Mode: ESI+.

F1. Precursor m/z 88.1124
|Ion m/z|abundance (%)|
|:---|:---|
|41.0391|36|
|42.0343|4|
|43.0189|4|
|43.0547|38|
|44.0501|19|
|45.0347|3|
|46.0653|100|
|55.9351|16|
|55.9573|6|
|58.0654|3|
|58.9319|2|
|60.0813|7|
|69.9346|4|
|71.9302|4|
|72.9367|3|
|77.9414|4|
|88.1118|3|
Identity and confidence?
Likely formula C5H13N ([M+H]+, ion C5H14N+). Class: Organonitrogen compounds. Estimated probability 0.89.
Candidates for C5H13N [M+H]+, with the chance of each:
  N-ethylpropan-1-amine, CCCNCC 16%
  N,N-dimethylpropan-1-amine, CCCN(C)C 8%
  N-ethylpropan-2-amine, CCNC(C)C 4%
  methanidyl-methyl-propan-2-ylazanium, [CH2-][NH+](C)C(C)C 3%
  other 69%
Annotated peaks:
  m/z 41.0391 C3H5+ loss of C2H9N
  m/z 43.0547 C3H7+ loss of C2H7N
  m/z 44.0501 C2H6N+ loss of C3H8
  m/z 46.0653 C2H8N+ loss of C3H6
  m/z 60.0813 C3H10N+ loss of C2H4
  m/z 88.1118 precursor

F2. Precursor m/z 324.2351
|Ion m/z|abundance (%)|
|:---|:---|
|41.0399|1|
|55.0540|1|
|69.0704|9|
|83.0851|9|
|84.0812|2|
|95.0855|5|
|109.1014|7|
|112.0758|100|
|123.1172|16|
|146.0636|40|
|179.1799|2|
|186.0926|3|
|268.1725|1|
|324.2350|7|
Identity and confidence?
Best ion formula, uncertain: C19H34NOS+. Estimated probability 0.51.
Annotated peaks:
  m/z 69.0704 C5H9+
  m/z 83.0851 C6H11+
  m/z 95.0855 C7H11+
  m/z 109.1014 C8H13+
  m/z 112.0758 C6H10NO+
  m/z 123.1172 C9H15+
  m/z 146.0636 C6H12NOS+ loss of C13H22
  m/z 324.2350 precursor

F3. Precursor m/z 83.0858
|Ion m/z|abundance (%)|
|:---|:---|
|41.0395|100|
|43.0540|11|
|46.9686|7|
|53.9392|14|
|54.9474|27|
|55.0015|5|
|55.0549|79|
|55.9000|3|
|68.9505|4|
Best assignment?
Best ion formula, uncertain: C6H11+. Another ion of the same compound would help confirm this. Estimated probability 0.81.
Annotated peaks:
  m/z 41.0395 C3H5+ loss of C3H6
  m/z 43.0540 C3H7+ loss of C3H4
  m/z 55.0549 C4H7+ loss of C2H4

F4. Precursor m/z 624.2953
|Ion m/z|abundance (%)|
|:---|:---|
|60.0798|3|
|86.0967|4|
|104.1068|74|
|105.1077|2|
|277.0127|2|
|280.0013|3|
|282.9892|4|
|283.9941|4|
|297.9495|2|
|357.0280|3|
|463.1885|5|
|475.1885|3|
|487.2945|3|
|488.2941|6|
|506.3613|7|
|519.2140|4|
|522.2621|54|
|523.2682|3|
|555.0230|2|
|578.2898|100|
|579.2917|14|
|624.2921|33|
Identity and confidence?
Mass differences fit CH2O2 to 578.2898. Low-mass fragments fit 104.1068 C5H14NO+. Possible markers: 104.1068 (choline).

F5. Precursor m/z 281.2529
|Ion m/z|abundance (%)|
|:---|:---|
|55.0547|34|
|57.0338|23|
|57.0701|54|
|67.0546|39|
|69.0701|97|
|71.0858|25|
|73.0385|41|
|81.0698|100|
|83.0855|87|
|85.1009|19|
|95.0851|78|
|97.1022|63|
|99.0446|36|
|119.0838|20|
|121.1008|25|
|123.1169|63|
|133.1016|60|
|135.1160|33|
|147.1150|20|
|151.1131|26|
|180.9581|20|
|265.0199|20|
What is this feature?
Low-mass fragments fit 81.0698 C6H9+, 71.0858 C5H11+, 69.0701 C5H9+, 67.0546 C5H7+, 57.0701 C4H9+, 57.0338 C3H5O+, 55.0547 C4H7+.

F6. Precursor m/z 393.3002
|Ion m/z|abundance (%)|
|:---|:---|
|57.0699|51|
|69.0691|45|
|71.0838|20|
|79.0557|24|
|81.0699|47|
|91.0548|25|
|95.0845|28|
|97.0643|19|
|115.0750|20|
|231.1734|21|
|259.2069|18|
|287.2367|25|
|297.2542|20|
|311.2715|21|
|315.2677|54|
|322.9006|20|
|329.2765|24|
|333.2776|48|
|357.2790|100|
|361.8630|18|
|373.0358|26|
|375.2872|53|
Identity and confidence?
The ion is C24H41O4+.

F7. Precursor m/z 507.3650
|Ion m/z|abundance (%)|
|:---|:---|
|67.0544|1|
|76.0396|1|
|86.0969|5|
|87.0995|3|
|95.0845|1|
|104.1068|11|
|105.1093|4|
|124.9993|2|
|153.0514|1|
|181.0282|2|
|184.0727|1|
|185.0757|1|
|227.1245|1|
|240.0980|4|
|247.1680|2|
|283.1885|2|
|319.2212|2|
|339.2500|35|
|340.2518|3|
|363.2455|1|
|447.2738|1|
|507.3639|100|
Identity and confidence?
The ion is C26H53NO6P+. What was isolated is the M+1 isotope of that ion.

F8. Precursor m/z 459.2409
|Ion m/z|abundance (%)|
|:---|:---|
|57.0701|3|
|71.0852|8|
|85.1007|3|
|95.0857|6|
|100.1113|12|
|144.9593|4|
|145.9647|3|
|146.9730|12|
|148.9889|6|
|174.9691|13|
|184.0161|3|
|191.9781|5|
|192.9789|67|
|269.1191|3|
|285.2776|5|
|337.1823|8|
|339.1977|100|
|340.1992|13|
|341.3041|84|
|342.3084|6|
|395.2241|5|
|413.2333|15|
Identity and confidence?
Low-mass fragments fit 95.0857 C7H11+, 71.0852 C5H11+.

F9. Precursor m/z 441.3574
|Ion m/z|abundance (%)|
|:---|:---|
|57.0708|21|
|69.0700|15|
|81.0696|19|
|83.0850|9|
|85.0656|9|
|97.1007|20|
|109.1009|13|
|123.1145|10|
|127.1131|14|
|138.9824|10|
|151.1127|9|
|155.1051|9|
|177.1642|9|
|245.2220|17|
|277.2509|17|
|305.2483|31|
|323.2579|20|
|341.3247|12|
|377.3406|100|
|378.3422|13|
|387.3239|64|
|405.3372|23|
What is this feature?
Best ion formula, uncertain: C26H49O5+. Estimated probability 0.80.
Annotated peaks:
  m/z 57.0708 C4H9+
  m/z 69.0700 C5H9+
  m/z 81.0696 C6H9+
  m/z 83.0850 C6H11+
  m/z 85.0656 C5H9O+
  m/z 97.1007 C7H13+
  m/z 109.1009 C8H13+
  m/z 177.1642 C13H21+
  m/z 323.2579 C20H35O3+ loss of C6H14O2
  m/z 377.3406 C25H45O2+ loss of CH2O2 + H2O
  m/z 405.3372 C26H45O3+ loss of 2 H2O

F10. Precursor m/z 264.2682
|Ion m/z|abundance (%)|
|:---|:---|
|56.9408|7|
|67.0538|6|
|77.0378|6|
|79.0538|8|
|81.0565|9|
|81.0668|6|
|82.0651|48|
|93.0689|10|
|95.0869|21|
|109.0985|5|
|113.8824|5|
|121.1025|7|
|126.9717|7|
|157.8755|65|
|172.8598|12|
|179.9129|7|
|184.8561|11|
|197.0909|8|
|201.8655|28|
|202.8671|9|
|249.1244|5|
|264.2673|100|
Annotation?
Low-mass fragments fit 82.0651 C5H8N+, 79.0538 C6H7+, 67.0538 C5H7+.

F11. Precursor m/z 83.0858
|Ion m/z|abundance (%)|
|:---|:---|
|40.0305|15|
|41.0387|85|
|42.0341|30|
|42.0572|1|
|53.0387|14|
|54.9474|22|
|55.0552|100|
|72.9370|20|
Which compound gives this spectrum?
The ion is C6H11+.

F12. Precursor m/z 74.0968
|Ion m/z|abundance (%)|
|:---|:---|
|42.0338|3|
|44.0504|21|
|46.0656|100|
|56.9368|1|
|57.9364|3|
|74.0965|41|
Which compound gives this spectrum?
The ion is C4H12N+. Class: Organonitrogen compounds. Estimated probability 1.00.
Annotated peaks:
  m/z 44.0504 C2H6N+ loss of C2H6
  m/z 46.0656 C2H8N+ loss of C2H4
  m/z 74.0965 precursor

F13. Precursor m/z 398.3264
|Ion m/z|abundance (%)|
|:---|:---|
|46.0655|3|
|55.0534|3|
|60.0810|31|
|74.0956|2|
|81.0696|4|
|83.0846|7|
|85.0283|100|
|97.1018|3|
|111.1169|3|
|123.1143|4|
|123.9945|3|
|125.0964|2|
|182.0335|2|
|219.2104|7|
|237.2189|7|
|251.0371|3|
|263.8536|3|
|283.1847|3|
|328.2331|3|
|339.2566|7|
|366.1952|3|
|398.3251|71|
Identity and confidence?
Likely formula C23H44NO4 ([M]+, ion C23H44NO4+). Estimated probability 0.76.
Annotated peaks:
  m/z 60.0810 C3H10N+
  m/z 81.0696 C6H9+
  m/z 83.0846 C6H11+
  m/z 85.0283 C4H5O2+
  m/z 219.2104 C16H27+ loss of C7H17NO4
  m/z 398.3251 precursor

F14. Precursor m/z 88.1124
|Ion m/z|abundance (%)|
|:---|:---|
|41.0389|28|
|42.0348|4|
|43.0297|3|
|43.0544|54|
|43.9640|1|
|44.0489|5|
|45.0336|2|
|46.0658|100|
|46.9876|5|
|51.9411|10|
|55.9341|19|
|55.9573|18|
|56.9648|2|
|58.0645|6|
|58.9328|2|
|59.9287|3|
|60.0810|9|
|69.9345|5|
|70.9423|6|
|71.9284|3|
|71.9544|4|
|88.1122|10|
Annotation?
Mass differences fit C3H6 to 46.0658, C2H7N to 43.0544. Low-mass fragments fit 60.0810 C3H10N+, 43.0544 C3H7+.

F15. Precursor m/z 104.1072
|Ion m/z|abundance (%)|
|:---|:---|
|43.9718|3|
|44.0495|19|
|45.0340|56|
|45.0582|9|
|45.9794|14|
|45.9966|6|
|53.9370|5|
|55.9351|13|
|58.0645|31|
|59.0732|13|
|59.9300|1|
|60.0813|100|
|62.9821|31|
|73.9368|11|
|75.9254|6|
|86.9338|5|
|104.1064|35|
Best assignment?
Best ion formula, uncertain: C5H14NO+. Possibly formed in the source. Estimated probability 0.85.
Annotated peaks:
  m/z 44.0495 C2H6N+ loss of C3H8O
  m/z 45.0340 C2H5O+ loss of C3H9N
  m/z 58.0645 C3H8N+ loss of C2H6O
  m/z 60.0813 C3H10N+ loss of C2H4O
  m/z 104.1064 precursor

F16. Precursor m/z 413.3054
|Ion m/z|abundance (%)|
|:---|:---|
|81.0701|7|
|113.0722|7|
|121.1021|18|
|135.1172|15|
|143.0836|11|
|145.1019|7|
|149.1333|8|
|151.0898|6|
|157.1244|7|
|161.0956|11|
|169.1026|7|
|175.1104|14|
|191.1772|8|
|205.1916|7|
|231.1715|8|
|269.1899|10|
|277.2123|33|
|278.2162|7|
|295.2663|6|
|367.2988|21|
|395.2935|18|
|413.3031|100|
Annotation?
Likely formula C27H40O3 ([M+H]+, ion C27H41O3+).

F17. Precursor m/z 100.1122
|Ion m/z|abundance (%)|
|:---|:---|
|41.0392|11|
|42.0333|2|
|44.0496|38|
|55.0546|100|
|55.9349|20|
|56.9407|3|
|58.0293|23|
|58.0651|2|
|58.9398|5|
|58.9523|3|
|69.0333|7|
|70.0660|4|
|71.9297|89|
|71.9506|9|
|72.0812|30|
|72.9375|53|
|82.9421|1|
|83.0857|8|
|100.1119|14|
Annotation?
Likely formula C6H13N ([M+H]+, ion C6H14N+).

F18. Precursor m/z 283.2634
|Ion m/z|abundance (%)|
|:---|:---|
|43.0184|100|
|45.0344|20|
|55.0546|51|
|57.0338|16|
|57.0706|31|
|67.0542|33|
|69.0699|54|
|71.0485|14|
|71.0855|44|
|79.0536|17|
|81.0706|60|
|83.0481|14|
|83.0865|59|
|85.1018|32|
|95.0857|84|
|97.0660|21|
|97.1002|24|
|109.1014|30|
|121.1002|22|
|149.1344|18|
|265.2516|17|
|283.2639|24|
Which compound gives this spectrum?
Likely formula C18H34O2 ([M+H]+, ion C18H35O2+). Estimated probability 0.77.
Annotated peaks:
  m/z 43.0184 C2H3O+
  m/z 45.0344 C2H5O+
  m/z 55.0546 C4H7+
  m/z 57.0338 C3H5O+
  m/z 57.0706 C4H9+
  m/z 67.0542 C5H7+
  m/z 69.0699 C5H9+
  m/z 71.0485 C4H7O+
  m/z 71.0855 C5H11+
  m/z 79.0536 C6H7+
  m/z 81.0706 C6H9+
  m/z 85.1018 C6H13+ loss of C12H22O2
  m/z 95.0857 C7H11+ loss of C11H24O2
  m/z 97.1002 C7H13+ loss of C11H22O2
  m/z 109.1014 C8H13+ loss of C10H22O2
  m/z 121.1002 C9H13+ loss of C9H22O2
  m/z 265.2516 C18H33O+ loss of H2O
  m/z 283.2639 precursor

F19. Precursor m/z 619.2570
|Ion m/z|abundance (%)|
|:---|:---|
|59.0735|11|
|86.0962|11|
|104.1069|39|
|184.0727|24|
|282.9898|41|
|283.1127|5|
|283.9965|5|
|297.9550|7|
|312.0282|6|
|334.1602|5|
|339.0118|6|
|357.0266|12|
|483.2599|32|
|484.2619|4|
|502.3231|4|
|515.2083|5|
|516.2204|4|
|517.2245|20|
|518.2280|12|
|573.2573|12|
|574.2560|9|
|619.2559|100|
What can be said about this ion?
Low-mass fragments fit 104.1069 C5H14NO+, 86.0962 C5H12N+. Possible markers: 104.1069 (choline).

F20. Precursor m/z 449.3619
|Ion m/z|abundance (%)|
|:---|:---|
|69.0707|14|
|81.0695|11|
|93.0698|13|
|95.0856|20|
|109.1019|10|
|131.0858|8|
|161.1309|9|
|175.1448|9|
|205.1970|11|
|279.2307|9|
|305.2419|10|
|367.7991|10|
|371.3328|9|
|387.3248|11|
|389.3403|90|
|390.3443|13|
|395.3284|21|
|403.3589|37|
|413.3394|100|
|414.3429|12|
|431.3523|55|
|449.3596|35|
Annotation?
The ion is C28H49O4+. Estimated probability 0.97.
Annotated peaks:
  m/z 69.0707 C5H9+
  m/z 81.0695 C6H9+
  m/z 93.0698 C7H9+
  m/z 95.0856 C7H11+
  m/z 109.1019 C8H13+
  m/z 131.0858 C10H11+
  m/z 387.3248 C26H43O2+ loss of C2H6O2
  m/z 389.3403 C26H45O2+ loss of C2H4O2
  m/z 431.3523 C28H47O3+ loss of H2O
  m/z 449.3596 precursor

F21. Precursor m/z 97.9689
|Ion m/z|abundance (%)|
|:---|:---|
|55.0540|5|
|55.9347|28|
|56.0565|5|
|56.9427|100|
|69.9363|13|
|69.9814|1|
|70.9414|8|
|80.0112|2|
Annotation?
Likely inorganic or metal-containing ion. Estimated probability 0.80.

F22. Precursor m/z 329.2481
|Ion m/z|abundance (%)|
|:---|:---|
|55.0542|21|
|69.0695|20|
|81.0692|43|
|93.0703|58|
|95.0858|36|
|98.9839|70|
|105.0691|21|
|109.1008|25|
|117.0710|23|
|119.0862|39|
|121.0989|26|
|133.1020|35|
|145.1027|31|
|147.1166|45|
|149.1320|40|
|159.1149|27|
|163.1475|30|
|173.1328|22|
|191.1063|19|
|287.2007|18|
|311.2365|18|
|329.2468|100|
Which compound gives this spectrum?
The ion is C22H33O2+. Estimated probability 1.00.
Annotated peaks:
  m/z 55.0542 C4H7+
  m/z 69.0695 C5H9+
  m/z 81.0692 C6H9+
  m/z 93.0703 C7H9+
  m/z 95.0858 C7H11+
  m/z 105.0691 C8H9+
  m/z 109.1008 C8H13+
  m/z 119.0862 C9H11+
  m/z 133.1020 C10H13+ loss of C12H20O2
  m/z 147.1166 C11H15+ loss of C11H18O2
  m/z 149.1320 C11H17+ loss of C11H16O2
  m/z 163.1475 C12H19+ loss of C10H14O2
  m/z 173.1328 C13H17+ loss of C9H16O2
  m/z 191.1063 C12H15O2+ loss of C10H18
  m/z 287.2007 C19H27O2+ loss of C3H6
  m/z 311.2365 C22H31O+ loss of H2O
  m/z 329.2468 precursor

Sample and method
Organism or sample type: Homo sapiens
Acquired on: 6545 Q-TOF LC/MS
This injection: dose: 05 uL injection
Data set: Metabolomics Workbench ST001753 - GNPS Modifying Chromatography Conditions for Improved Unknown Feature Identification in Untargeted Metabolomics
Tags: GNPS
MassIVE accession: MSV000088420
